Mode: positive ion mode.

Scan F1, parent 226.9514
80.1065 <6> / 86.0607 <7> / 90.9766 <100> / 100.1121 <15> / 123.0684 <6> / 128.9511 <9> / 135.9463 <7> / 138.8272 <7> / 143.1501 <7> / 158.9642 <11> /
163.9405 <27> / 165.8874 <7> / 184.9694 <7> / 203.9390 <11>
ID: Reads as inorganic or metal-containing ion. Retention time: 0.2 min.

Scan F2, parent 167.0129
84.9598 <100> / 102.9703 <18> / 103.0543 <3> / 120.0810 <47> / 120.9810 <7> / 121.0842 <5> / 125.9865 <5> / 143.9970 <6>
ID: Likely calcium adduct ion: CaC5H7N2O2+. Retention time: 0.2 min.

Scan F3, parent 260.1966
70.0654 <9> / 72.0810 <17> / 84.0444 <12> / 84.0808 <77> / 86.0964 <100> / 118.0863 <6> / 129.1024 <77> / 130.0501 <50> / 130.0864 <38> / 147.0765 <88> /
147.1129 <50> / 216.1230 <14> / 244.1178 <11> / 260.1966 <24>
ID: Likely H-Lys-Leu-OH, CC(C)CC(NC(=O)C(N)CCCCN)C(=O)O or a close isomer (C12H25N3O3, [M+H]+). Class: Carboxylic acids and derivatives. Retention time: 0.3 min.
Candidates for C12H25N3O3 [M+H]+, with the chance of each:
- Lysyl-Isoleucine, CCC(C)C(NC(=O)C(N)CCCCN)C(=O)O (0.09)
- isoleucyl-lysine, CCC(C)C(N)C(=O)NC(CCCCN)C(=O)O (0.05)
- H-Lys-Leu-OH, CC(C)CC(NC(=O)C(N)CCCCN)C(=O)O (0.05)
- 6-amino-2-(2-aminohexanoylamino)hexanoic acid, CCCCC(N)C(=O)NC(CCCCN)C(=O)O (0.03)
- none of these (0.78)
Fragment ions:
- 260.1966: precursor
- 147.1129: C6H15N2O2+
- 147.0765: C5H11N2O3+
- 130.0864: C6H12NO2+
- 130.0501: C5H8NO3+
- 129.1024: C6H13N2O+
- 118.0863: C5H12NO2+
- 86.0964: C5H12N+
- 84.0808: C5H10N+
- 84.0444: C4H6NO+
- 72.0810: C4H10N+
- 70.0654: C4H8N+

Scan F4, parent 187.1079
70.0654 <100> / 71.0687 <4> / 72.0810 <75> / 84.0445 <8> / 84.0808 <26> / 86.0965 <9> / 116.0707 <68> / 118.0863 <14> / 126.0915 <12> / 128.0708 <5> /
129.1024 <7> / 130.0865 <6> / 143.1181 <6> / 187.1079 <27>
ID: Likely Alanyl-proline, CC(N)C(=O)N1CCCC1C(=O)O or a close isomer (C8H14N2O3, [M+H]+). Class: Carboxylic acids and derivatives. Retention time: 0.3 min.
Candidates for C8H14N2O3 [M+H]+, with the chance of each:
- Alanyl-proline, CC(N)C(=O)N1CCCC1C(=O)O (0.72)
- none of these (0.28)
Fragment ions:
- 187.1079: precursor
- 143.1181: C7H15N2O+
- 130.0865: C6H12NO2+
- 129.1024: C6H13N2O+
- 128.0708: C6H10NO2+
- 126.0915: C7H12NO+
- 118.0863: C5H12NO2+
- 116.0707: C5H10NO2+
- 86.0965: C5H12N+
- 84.0808: C5H10N+
- 84.0445: C4H6NO+
- 72.0810: C4H10N+
- 70.0654: C4H8N+

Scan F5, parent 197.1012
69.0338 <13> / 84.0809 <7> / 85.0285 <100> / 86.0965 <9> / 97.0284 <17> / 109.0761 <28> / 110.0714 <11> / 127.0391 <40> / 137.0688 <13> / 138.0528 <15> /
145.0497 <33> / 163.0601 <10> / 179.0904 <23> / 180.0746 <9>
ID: Precursor loses H2O to 179.0904. Low-mass fragments fit 69.0338 C4H5O+. Retention time: 0.2 min.

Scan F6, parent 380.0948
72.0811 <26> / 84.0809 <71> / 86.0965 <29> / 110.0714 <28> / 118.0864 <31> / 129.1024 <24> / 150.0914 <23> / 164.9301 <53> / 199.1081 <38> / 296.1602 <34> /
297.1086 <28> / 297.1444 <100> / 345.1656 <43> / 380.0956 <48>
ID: Low-mass fragments fit 150.0914 C9H12NO+, 129.1024 C6H13N2O+, 118.0864 C5H12NO2+, 110.0714 C5H8N3+, 86.0965 C5H12N+, 84.0809 C5H10N+, 72.0811 C4H10N+. Commonly read as 110.0714 (histidine immonium), 86.0965 (leucine or isoleucine immonium), 84.0809 (lysine or pipecolate immonium), though other structures fit. Retention time: 0.3 min.

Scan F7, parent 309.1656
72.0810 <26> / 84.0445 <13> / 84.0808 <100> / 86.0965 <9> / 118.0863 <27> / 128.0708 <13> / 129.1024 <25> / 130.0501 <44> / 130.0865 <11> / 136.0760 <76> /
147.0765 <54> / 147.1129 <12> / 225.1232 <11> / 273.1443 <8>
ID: Ion C12H25N2O7+, likely [M+H]+ of C12H24N2O7; structure open. Retention time: 0.3 min.
Fragment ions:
- 273.1443: C12H21N2O5+
- 225.1232: C11H17N2O3+
- 147.1129: C6H15N2O2+
- 147.0765: C5H11N2O3+
- 136.0760: C8H10NO+
- 130.0865: C6H12NO2+
- 130.0501: C5H8NO3+
- 129.1024: C6H13N2O+
- 128.0708: C6H10NO2+
- 118.0863: C5H12NO2+
- 86.0965: C5H12N+
- 84.0808: C5H10N+
- 84.0445: C4H6NO+
- 72.0810: C4H10N+

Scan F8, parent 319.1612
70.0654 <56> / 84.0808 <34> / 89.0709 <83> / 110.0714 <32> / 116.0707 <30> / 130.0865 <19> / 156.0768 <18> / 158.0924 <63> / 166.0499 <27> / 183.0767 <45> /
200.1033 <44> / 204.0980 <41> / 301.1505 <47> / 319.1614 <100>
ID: [M+H]+ of C12H22N4O6; a weak lead is Ala-Gln-Thr, CC(N)C(=O)NC(CCC(N)=O)C(=O)NC(C(=O)O)C(C)O or something close to it. Retention time: 0.3 min.
Candidates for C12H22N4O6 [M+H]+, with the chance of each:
- Ala-Gln-Thr, CC(N)C(=O)NC(CCC(N)=O)C(=O)NC(C(=O)O)C(C)O (0.35)
- none of these (0.65)
Fragment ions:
- 319.1614: precursor
- 301.1505: C12H21N4O5+
- 204.0980: C7H14N3O4+
- 200.1033: C8H14N3O3+
- 183.0767: C8H11N2O3+
- 166.0499: C8H8NO3+
- 158.0924: C6H12N3O2+
- 156.0768: C6H10N3O2+
- 130.0865: C6H12NO2+
- 116.0707: C5H10NO2+
- 110.0714: C5H8N3+
- 89.0709: C3H9N2O+
- 84.0808: C5H10N+
- 70.0654: C4H8N+

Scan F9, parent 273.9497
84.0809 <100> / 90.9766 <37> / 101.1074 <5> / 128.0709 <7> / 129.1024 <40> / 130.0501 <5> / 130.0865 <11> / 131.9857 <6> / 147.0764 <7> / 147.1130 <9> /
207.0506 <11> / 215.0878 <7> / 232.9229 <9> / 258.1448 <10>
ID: Unassigned. Retention time: 0.2 min.

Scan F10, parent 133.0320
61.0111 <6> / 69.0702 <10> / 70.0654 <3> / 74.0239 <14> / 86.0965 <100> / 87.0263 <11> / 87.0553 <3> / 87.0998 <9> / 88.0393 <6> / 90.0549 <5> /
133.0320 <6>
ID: Precursor loses CH2O2 to 87.0263. Low-mass fragments fit 69.0702 C5H9+. Retention time: 0.3 min.

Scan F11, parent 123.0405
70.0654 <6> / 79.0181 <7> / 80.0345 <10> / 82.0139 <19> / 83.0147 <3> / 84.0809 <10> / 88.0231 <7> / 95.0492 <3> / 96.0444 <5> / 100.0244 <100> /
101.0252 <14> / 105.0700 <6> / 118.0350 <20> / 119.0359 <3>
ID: Likely magnesium adduct ion: MgC4H7N2O+. Retention time: 0.2 min.

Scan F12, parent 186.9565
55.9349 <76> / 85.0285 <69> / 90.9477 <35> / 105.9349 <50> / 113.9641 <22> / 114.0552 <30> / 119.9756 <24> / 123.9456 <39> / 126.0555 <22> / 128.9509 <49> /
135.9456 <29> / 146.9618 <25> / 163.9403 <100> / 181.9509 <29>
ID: Reads as inorganic or metal-containing ion. Retention time: 0.1 min.

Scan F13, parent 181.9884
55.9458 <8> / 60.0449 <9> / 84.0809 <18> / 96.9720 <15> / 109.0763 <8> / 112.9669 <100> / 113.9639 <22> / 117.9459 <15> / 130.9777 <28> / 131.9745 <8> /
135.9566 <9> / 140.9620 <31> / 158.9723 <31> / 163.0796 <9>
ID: Reads as inorganic or metal-containing ion. Retention time: 0.2 min.

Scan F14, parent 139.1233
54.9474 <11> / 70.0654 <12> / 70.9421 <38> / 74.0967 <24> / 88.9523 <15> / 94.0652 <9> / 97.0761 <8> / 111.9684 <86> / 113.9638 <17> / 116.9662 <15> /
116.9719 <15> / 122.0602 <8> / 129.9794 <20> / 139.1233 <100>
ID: Tentative composition C8H15N2+. This spectrum alone may not be enough to confirm it. Much of the strong signal is not assigned to this ion. Retention time: 0.2 min.

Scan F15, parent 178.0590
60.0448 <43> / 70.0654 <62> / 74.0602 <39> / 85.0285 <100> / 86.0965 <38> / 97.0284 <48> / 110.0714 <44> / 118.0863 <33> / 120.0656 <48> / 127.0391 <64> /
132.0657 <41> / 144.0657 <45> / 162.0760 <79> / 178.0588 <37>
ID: Low-mass fragments fit 132.0657 C5H10NO3+, 127.0391 C6H7O3+, 120.0656 C4H10NO3+, 110.0714 C5H8N3+, 97.0284 C5H5O2+, 85.0285 C4H5O2+, 74.0602 C3H8NO+, 70.0654 C4H8N+, 60.0448 C2H6NO+. Commonly read as 110.0714 (histidine immonium), 70.0654 (proline immonium), though other structures fit. Retention time: 0.3 min.

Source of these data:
Sample origin: Lactobacillus plantarum
Instrument: Q Exactive
Preparation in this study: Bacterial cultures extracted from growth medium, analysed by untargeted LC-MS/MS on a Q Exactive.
Time: 0 h
Treatment: no bile acids (control)
Strain: G000203855 | Lactiplantibacillus plantarum ATCC BAA 793
Material: bacterial culture
Dataset: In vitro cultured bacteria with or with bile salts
Tags: Bile acids, Mono-culture
Accession: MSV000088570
